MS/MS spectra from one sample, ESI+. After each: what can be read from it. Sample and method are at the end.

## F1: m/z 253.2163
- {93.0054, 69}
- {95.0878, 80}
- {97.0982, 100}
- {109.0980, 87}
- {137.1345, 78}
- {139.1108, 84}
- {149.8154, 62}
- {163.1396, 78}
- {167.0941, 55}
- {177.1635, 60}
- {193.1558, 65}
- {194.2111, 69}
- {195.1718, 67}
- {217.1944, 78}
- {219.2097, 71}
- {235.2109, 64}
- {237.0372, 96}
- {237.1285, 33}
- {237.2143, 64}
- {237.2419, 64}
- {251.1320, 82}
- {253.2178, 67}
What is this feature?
Best ion formula, uncertain: C16H29O2+. A better scan would help confirm this. Some main peaks are unassigned, so the spectrum may be mixed. It comes off at 5.9 min.

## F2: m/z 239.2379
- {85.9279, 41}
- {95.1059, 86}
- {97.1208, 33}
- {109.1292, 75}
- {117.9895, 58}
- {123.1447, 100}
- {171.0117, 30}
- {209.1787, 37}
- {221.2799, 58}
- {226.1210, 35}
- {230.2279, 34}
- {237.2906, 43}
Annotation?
Best ion formula, uncertain: C16H31O+. A better scan would help confirm this. Some main peaks are unassigned, so the spectrum may be mixed. It comes off at 7.8 min.

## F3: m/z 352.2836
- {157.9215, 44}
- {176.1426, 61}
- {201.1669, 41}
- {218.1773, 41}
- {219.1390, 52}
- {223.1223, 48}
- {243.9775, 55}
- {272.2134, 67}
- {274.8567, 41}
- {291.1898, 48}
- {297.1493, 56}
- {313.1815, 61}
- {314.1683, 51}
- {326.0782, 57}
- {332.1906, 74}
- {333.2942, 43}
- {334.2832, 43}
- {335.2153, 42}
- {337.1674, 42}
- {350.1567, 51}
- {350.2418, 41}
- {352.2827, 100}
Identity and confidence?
Best ion formula, uncertain: C19H39NNaO3+. This ion alone may not settle the call. Some main peaks are unassigned, so the spectrum may be mixed. It comes off at 5.2 min.

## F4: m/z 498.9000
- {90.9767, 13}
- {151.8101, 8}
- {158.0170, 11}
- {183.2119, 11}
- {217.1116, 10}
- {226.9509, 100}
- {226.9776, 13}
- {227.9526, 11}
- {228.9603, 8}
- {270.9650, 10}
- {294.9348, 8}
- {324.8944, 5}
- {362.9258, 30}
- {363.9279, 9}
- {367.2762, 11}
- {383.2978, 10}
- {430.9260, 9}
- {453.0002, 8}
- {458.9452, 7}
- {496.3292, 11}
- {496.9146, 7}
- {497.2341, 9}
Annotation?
Reads as inorganic or metal-containing ion. Confidence 0.65. It comes off at 10.1 min.

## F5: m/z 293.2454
- {98.0959, 7} <C6H12N+>
- {102.0977, 7}
- {113.0778, 7}
- {122.0967, 4} <C8H12N+>
- {139.1250, 7}
- {158.9636, 3}
- {160.0016, 6}
- {160.1333, 100} <C8H18NO2+>
- {160.9142, 2}
- {161.1384, 8}
- {162.1408, 8}
- {166.9065, 8}
- {208.0959, 6}
- {220.2098, 8}
- {226.9525, 4}
- {253.1704, 7}
- {273.2249, 10}
- {275.2330, 7} <C14H31N2O3+ loss of H2O>
- {281.3515, 5}
- {291.1491, 9}
- {291.2238, 7}
- {293.2425, 50} <C14H33N2O4+ (precursor)>
What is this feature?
[M+H]+ of C14H32N2O4; best candidate, uncertain: Edetol, CC(O)CN(CCN(CC(C)O)CC(C)O)CC(C)O. Confidence 0.56. It comes off at 9.2 min.
Candidates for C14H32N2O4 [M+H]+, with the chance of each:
  Edetol, CC(O)CN(CCN(CC(C)O)CC(C)O)CC(C)O, p=56%
  OCCCN(CCCO)CCN(CCCO)CCCO, p=5%
  none of these, p=39%

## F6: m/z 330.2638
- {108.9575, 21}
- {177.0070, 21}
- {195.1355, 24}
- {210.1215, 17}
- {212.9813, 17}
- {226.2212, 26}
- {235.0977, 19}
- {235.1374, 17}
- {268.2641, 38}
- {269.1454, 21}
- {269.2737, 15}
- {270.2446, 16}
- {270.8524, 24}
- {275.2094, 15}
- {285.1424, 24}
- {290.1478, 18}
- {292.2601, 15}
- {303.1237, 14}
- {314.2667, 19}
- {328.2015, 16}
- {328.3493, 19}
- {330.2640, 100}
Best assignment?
Best ion formula, uncertain: C18H36NO4+. It comes off at 5.4 min.

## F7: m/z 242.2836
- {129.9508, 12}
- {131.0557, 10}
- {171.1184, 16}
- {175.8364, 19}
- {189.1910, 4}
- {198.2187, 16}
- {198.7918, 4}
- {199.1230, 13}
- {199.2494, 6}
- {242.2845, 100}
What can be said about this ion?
Best ion formula, uncertain: C16H36N+. It comes off at 5.7 min.

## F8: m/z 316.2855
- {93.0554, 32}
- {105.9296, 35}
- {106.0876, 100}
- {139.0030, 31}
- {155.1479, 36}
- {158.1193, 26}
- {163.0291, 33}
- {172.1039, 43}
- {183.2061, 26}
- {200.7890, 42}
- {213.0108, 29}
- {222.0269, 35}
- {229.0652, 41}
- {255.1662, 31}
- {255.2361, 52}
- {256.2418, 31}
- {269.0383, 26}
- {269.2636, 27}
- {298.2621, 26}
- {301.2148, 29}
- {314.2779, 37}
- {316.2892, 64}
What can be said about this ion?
Best ion formula, uncertain: C18H38NO3+. A better scan would help confirm this. Some main peaks are unassigned, so the spectrum may be mixed. It comes off at 6.0 min.

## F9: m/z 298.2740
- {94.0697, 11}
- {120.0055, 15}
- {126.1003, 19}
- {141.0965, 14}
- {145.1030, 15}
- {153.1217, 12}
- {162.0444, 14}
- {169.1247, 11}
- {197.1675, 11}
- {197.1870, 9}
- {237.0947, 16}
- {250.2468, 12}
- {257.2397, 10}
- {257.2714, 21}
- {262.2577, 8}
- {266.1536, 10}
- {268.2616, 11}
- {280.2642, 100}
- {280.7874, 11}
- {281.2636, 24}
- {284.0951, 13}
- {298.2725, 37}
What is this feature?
Composition C18H36NO2+; not identified further. Some main peaks are unassigned, so the spectrum may be mixed. It comes off at 4.8 min.

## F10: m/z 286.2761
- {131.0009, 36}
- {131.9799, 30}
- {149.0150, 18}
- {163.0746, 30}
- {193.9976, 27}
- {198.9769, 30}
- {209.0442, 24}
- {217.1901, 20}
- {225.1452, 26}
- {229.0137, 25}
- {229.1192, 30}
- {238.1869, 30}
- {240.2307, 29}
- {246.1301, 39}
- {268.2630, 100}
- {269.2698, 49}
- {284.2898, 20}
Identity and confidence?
Best ion formula, uncertain: C17H36NO2+. A better scan would help confirm this. Some main peaks are unassigned, so the spectrum may be mixed. It comes off at 5.1 min.

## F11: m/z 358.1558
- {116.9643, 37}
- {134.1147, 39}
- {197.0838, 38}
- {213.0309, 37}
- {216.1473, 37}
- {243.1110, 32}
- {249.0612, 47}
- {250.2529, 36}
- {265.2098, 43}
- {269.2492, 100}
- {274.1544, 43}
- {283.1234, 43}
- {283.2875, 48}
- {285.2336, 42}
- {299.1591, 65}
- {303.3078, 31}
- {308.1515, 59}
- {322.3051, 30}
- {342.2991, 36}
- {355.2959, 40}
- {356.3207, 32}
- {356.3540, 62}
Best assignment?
Best ion formula, uncertain: C19H21FN3O3+. Some main peaks are unassigned, so the spectrum may be mixed. It comes off at 6.1 min.

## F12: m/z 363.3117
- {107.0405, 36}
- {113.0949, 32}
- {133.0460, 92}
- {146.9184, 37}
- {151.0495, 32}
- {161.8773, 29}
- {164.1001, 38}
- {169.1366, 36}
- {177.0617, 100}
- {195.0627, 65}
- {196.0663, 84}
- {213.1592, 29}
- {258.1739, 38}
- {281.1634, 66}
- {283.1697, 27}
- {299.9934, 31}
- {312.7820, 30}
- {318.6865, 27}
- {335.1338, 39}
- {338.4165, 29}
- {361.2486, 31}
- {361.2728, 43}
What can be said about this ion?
Best ion formula, uncertain: C20H43O5+. A better scan would help confirm this. Some main peaks are unassigned, so the spectrum may be mixed. It comes off at 6.8 min.

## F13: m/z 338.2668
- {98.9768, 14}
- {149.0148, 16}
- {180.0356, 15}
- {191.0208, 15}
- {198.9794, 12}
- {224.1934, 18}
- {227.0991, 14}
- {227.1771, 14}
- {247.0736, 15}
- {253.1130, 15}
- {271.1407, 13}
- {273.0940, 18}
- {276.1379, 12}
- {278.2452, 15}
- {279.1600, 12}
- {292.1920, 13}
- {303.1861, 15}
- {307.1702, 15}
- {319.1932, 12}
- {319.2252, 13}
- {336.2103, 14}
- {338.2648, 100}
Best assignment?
Best ion formula, uncertain: C18H37NNaO3+. This ion alone may not settle the call. Some main peaks are unassigned, so the spectrum may be mixed. It comes off at 4.9 min.

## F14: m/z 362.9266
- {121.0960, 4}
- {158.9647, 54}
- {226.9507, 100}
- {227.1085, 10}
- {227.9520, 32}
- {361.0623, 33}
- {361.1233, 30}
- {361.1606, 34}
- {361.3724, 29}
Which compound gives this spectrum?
Reads as inorganic or metal-containing ion. A better scan would help confirm this. Confidence 0.74. It comes off at 10.1 min.

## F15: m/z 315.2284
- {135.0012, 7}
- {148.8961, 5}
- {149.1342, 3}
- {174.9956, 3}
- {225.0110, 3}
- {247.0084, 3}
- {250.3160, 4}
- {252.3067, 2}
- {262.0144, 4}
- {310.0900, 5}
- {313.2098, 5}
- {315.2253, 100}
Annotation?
Best ion formula, uncertain: C14H32N2NaO4+. This ion alone may not settle the call. It comes off at 9.1 min.

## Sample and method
Source: Homo sapiens
MS platform: maXis
Preparation in this study: Moist swabs (50% ethanol), extracted in ethanol-water (1:1); reverse-phase C18 LC, ESI positive, Bruker maXis Impact MS/MS.
Run details: extract: ethanol-water (1:1); material: skin swab; clinical group: healthy; method: electrospray ionization (positive), C18 reverse phase, maXis Impact
Data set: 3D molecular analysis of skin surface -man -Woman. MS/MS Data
